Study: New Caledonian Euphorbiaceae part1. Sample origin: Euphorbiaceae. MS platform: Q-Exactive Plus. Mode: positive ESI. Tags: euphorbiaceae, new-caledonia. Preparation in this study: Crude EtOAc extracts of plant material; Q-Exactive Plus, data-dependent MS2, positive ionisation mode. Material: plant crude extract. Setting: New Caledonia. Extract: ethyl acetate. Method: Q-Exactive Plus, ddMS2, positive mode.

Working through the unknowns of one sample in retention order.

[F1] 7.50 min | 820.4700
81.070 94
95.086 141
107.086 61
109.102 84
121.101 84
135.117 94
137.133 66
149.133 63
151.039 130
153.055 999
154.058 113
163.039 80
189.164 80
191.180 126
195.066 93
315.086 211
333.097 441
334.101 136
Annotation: Fragments with one fitting formula: 153.055 C8H9O3+, 149.133 C11H17+, 137.133 C10H17+, 109.102 C8H13+, 107.086 C8H11+, 95.086 C7H11+, 81.070 C6H9+. Formula: undetermined. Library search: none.

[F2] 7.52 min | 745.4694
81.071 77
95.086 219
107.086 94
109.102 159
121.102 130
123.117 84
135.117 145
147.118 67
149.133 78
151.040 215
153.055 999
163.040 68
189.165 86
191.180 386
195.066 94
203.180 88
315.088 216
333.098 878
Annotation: Fragments with one fitting formula: 153.055 C8H9O3+, 149.133 C11H17+, 123.117 C9H15+. Formula: undetermined. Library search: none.

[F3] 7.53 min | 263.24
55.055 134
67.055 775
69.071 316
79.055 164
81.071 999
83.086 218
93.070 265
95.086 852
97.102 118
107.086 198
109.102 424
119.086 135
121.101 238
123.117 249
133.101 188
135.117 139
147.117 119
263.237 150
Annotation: Formula: undetermined. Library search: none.
